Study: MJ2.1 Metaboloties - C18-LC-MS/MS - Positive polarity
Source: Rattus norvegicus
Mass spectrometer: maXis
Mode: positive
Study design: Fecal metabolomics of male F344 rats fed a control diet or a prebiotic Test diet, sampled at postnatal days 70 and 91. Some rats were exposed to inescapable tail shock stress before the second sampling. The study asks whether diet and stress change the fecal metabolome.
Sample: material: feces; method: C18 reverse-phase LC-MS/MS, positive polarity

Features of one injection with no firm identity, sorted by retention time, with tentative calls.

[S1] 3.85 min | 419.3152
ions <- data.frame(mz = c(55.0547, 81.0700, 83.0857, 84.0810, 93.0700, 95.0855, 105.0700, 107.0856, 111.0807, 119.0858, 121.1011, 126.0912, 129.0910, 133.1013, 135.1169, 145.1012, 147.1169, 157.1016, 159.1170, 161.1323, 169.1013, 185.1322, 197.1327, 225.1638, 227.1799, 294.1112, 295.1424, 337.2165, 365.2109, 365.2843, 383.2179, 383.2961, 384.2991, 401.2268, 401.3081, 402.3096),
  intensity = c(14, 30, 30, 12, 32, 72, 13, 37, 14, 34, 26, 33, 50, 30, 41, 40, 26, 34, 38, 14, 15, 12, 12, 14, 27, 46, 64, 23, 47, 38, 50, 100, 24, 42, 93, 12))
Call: Neutral losses: 3 H2O to 365.2843. By mass alone: 169.1013 C13H13+, 161.1323 C12H17+, 159.1170 C12H15+, 157.1016 C12H13+, 147.1169 C11H15+, 145.1012 C11H13+, 135.1169 C10H15+, 133.1013 C10H13+, 129.0910 C7H13O2+, 126.0912 C7H12NO+, 121.1011 C9H13+, 119.0858 C9H11+, 111.0807 C7H11O+, 107.0856 C8H11+, 105.0700 C8H9+, 95.0855 C7H11+, 93.0700 C7H9+, 84.0810 C5H10N+, 83.0857 C6H11+, 81.0700 C6H9+, 55.0547 C4H7+. Formula: undetermined. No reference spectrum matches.

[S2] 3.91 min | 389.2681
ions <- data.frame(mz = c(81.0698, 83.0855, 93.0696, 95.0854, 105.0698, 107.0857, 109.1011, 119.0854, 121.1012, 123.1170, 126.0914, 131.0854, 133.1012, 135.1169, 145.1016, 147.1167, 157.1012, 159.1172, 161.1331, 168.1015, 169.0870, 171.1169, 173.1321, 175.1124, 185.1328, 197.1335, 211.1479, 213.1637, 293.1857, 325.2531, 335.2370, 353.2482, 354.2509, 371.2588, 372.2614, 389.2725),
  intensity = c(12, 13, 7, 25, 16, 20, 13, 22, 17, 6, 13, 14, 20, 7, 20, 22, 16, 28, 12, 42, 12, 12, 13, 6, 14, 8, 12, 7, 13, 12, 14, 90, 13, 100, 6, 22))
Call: [M+H-2H2O]+ of C24H40O6; probably CC(CCC(=O)O)C1CCC2C3C(O)C(O)C4CC(O)CCC4(C)C3CC(O)C12C or a near isomer.
Assigned peaks: 389.2725: C24H37O4+ (precursor) | 371.2588: C24H35O3+ (loss of H2O) | 353.2482: C24H33O2+ (loss of 2 H2O) | 335.2370: C24H31O+ (loss of 3 H2O) | 325.2531: C23H33O+ (loss of CH2O2 + H2O) | 213.1637: C16H21+ | 211.1479: C16H19+ | 197.1335: C15H17+ | 185.1328: C14H17+ | 175.1124: C12H15O+ | 173.1321: C13H17+ | 171.1169: C13H15+ | 161.1331: C12H17+ | 159.1172: C12H15+ | 157.1012: C12H13+ | 147.1167: C11H15+ | 145.1016: C11H13+ | 135.1169: C10H15+ | 133.1012: C10H13+ | 131.0854: C10H11+ | 123.1170: C9H15+ | 121.1012: C9H13+ | 119.0854: C9H11+ | 109.1011: C8H13+ | 107.0857: C8H11+ | 105.0698: C8H9+ | 95.0854: C7H11+ | 93.0696: C7H9+ | 83.0855: C6H11+ | 81.0698: C6H9+
Chance of each structure: 3beta,7alpha,12alpha-Trihydroxychol-5-en-24-oic Acid, CC(CCC(=O)O)C1CCC2C3C(O)C=C4CC(O)CCC4(C)C3CC(O)C12C as [M+H-H2O]+, p=0.11 | CC(CCC(=O)O)C1CCC2C3C(O)C(O)C4CC(O)CCC4(C)C3CC(O)C12C as [M+H-2H2O]+, p=0.05 | CC(CCC(=O)O)C1CCC2C3C(=O)C(O)C4CC(O)CCC4(C)C3CCC12C as [M+H-H2O]+, p=0.04 | other, p=0.80

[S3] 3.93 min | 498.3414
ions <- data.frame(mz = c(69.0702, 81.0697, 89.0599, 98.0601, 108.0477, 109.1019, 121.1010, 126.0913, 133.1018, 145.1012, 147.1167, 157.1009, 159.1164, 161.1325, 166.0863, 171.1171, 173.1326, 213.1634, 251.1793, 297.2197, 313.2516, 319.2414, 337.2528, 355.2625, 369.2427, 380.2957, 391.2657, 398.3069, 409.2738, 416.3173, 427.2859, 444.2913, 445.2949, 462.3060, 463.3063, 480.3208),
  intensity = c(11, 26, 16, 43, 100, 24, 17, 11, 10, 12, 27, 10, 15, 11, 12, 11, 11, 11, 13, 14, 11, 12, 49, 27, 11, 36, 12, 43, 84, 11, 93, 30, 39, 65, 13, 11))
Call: Composition C27H48NO7+; not identified further.
Assigned peaks: 445.2949: C27H41O5+ (loss of 2 H2O + NH3) | 427.2859: C27H39O4+ (loss of H9NO3) | 416.3173: C26H42NO3+ (loss of CH6O4) | 409.2738: C27H37O3+ (loss of H11NO4) | 398.3069: C26H40NO2+ | 380.2957: C26H38NO+ | 369.2427: C24H33O3+ | 355.2625: C24H35O2+ | 337.2528: C24H33O+ | 319.2414: C24H31+ | 251.1793: C19H23+ | 213.1634: C16H21+ | 173.1326: C13H17+ | 171.1171: C13H15+ | 166.0863: C9H12NO2+ | 161.1325: C12H17+ | 159.1164: C12H15+ | 157.1009: C12H13+ | 147.1167: C11H15+ | 145.1012: C11H13+ | 133.1018: C10H13+ | 121.1010: C9H13+ | 109.1019: C8H13+ | 81.0697: C6H9+ | 69.0702: C5H9+

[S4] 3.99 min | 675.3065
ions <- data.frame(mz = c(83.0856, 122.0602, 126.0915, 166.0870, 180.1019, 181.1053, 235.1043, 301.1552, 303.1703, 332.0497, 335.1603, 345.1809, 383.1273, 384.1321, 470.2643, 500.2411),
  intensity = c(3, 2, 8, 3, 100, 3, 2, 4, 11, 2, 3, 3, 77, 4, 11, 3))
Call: By mass alone: 126.0915 C7H12NO+. Formula candidates: C41H43N2O7+, score 0.19. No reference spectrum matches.

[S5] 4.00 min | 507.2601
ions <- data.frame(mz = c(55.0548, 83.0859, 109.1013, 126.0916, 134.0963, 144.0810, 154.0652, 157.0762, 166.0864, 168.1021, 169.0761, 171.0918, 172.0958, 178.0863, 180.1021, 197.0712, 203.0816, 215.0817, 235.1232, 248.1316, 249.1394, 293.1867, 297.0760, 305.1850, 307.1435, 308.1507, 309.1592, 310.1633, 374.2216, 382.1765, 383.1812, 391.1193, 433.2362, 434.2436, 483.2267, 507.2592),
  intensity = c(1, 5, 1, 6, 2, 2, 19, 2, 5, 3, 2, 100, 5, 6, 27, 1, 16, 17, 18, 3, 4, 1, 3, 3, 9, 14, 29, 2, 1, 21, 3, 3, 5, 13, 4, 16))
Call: Ion formula probably C28H35N4O5+.
Assigned peaks: 507.2592: C28H35N4O5+ (precursor) | 434.2436: C26H32N3O3+ (loss of C2H3NO2) | 382.1765: C21H24N3O4+ | 309.1592: C19H21N2O2+ | 308.1507: C16H22NO5+ | 307.1435: C19H19N2O2+ | 249.1394: C17H17N2+ | 235.1232: C16H15N2+ | 215.0817: C12H11N2O2+ | 203.0816: C11H11N2O2+ | 180.1021: C10H14NO2+ | 178.0863: C10H12NO2+ | 171.0918: C11H11N2+ | 166.0864: C9H12NO2+ | 154.0652: C11H8N+ | 126.0916: C7H12NO+ | 83.0859: C6H11+

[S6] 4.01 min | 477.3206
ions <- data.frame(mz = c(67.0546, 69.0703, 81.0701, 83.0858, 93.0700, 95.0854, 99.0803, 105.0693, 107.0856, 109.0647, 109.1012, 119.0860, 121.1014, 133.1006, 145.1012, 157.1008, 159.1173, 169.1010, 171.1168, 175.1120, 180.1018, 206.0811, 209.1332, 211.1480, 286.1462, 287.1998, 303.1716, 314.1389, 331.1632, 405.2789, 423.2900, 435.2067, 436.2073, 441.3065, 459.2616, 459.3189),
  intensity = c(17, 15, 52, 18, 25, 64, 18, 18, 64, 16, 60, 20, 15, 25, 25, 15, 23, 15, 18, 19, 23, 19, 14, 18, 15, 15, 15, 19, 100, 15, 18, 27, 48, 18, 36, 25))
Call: Neutral losses: 3 H2O to 423.2900. By mass alone: 171.1168 C13H15+, 169.1010 C13H13+, 159.1173 C12H15+, 157.1008 C12H13+, 145.1012 C11H13+, 133.1006 C10H13+, 121.1014 C9H13+, 119.0860 C9H11+, 109.1012 C8H13+, 109.0647 C7H9O+, 107.0856 C8H11+, 105.0693 C8H9+, 99.0803 C6H11O+, 95.0854 C7H11+, 93.0700 C7H9+, 83.0858 C6H11+, 81.0701 C6H9+, 69.0703 C5H9+, 67.0546 C5H7+. Formula: undetermined. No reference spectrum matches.

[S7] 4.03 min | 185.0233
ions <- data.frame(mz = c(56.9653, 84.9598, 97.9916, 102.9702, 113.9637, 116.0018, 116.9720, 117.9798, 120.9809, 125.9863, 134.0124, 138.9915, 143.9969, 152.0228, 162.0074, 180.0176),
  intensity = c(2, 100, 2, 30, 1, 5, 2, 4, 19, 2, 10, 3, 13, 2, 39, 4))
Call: Reads as calcium adduct ion (CaC5H9N2O3+).

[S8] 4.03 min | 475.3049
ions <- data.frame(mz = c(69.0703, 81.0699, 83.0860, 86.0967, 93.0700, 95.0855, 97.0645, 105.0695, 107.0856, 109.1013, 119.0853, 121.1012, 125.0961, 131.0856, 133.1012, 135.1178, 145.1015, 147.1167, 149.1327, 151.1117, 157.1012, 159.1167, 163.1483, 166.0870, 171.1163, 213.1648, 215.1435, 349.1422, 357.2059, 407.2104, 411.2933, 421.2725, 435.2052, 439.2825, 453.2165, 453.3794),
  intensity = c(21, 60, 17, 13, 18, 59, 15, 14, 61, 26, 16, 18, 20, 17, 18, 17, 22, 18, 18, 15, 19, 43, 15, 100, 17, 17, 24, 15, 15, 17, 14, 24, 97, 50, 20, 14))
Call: Neutral losses: 2 H2O to 439.2825, 3 H2O to 421.2725. By mass alone: 171.1163 C13H15+, 166.0870 C9H12NO2+, 163.1483 C12H19+, 159.1167 C12H15+, 157.1012 C12H13+, 151.1117 C10H15O+, 149.1327 C11H17+, 147.1167 C11H15+, 145.1015 C11H13+, 133.1012 C10H13+, 131.0856 C10H11+, 125.0961 C8H13O+, 121.1012 C9H13+, 119.0853 C9H11+, 109.1013 C8H13+, 107.0856 C8H11+, 105.0695 C8H9+, 95.0855 C7H11+, 93.0700 C7H9+, 86.0967 C5H12N+, 83.0860 C6H11+, 81.0699 C6H9+, 69.0703 C5H9+. Formula: undetermined. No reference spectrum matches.

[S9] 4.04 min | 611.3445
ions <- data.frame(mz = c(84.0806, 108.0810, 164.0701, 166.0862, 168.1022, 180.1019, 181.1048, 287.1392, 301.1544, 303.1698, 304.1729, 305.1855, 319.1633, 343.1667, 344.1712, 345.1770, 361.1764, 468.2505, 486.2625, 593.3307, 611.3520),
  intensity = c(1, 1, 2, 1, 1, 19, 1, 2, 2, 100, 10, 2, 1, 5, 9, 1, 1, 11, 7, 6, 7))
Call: Ion C33H47N4O7+, likely [M+H]+ of C33H46N4O7; structure open.
Assigned peaks: 593.3307: C33H45N4O6+ (loss of H2O) | 486.2625: C31H36NO4+ | 468.2505: C26H34N3O5+ | 344.1712: C16H26NO7+ | 343.1667: C19H23N2O4+ | 303.1698: C17H23N2O3+ | 180.1019: C10H14NO2+

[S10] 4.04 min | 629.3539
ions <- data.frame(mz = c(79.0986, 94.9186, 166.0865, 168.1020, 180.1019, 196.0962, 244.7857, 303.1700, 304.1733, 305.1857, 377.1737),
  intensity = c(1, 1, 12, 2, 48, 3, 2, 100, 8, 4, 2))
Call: Ion formula probably C33H49N4O8+. Another ion of the same compound would help confirm this.
Assigned peaks: 303.1700: C17H23N2O3+ | 180.1019: C10H14NO2+ | 166.0865: C9H12NO2+

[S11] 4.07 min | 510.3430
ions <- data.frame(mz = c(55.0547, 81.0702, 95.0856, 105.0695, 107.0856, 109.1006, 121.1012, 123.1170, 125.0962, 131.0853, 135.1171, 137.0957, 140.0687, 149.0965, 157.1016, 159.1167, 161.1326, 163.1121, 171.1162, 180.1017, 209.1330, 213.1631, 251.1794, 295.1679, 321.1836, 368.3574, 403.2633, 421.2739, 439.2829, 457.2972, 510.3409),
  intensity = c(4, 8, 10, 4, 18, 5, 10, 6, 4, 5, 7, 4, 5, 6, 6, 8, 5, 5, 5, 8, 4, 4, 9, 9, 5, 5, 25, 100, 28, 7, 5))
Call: Ion C28H48NO7+, likely [M+NH4]+ of C28H44O7; structure open.
Assigned peaks: 510.3409: C28H48NO7+ (precursor) | 457.2972: C28H41O5+ (loss of 2 H2O + NH3) | 439.2829: C28H39O4+ (loss of H9NO3) | 421.2739: C28H37O3+ (loss of H11NO4) | 251.1794: C19H23+ | 213.1631: C16H21+ | 209.1330: C16H17+ | 180.1017: C10H14NO2+ | 171.1162: C13H15+ | 163.1121: C11H15O+ | 161.1326: C12H17+ | 159.1167: C12H15+ | 157.1016: C12H13+ | 149.0965: C10H13O+ | 137.0957: C9H13O+ | 135.1171: C10H15+ | 131.0853: C10H11+ | 125.0962: C8H13O+ | 123.1170: C9H15+ | 121.1012: C9H13+ | 109.1006: C8H13+ | 107.0856: C8H11+ | 105.0695: C8H9+ | 95.0856: C7H11+ | 81.0702: C6H9+

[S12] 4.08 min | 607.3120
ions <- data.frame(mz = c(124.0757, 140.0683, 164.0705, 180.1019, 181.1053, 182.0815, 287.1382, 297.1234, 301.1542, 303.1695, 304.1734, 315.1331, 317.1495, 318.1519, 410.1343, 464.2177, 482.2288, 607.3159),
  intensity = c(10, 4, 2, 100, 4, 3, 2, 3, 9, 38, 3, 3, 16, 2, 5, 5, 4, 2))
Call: Ion C33H43N4O7+, likely [M+H]+ of C33H42N4O7; structure open.
Assigned peaks: 607.3159: C33H43N4O7+ (precursor) | 482.2288: C26H32N3O6+ | 464.2177: C26H30N3O5+ | 410.1343: C21H20N3O6+ | 317.1495: C17H21N2O4+ | 303.1695: C17H23N2O3+ | 301.1542: C17H21N2O3+ | 180.1019: C10H14NO2+ | 124.0757: C7H10NO+

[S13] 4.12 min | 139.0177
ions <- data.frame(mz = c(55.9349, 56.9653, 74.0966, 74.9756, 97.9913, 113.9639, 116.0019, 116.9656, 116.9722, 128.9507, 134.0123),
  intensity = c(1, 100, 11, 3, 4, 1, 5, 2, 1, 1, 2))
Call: Likely inorganic or metal-containing ion.

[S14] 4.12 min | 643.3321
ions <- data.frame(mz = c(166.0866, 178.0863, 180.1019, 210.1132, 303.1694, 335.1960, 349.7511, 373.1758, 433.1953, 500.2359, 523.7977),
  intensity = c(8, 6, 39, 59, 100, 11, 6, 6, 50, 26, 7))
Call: Ion C33H47N4O9+, likely [M+H]+ of C33H46N4O9; structure open. A better scan would help confirm this.
Assigned peaks: 433.1953: C22H29N2O7+ | 373.1758: C20H25N2O5+ | 335.1960: C18H27N2O4+ | 303.1694: C17H23N2O3+ | 210.1132: C11H16NO3+ | 180.1019: C10H14NO2+ | 178.0863: C10H12NO2+ | 166.0866: C9H12NO2+

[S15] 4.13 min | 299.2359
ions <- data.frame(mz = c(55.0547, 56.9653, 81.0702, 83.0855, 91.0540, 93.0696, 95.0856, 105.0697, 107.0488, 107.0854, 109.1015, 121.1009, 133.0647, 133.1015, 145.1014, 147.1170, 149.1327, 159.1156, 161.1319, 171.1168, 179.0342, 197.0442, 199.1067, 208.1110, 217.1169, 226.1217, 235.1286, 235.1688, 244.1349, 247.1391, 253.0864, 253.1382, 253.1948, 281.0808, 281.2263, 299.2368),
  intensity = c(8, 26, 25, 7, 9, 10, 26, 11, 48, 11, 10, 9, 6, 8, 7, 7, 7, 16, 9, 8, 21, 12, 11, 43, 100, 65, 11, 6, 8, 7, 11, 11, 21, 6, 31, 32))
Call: Ion formula probably C21H31O+. A better scan would help confirm this. Some main peaks are unassigned, so the spectrum may be mixed.
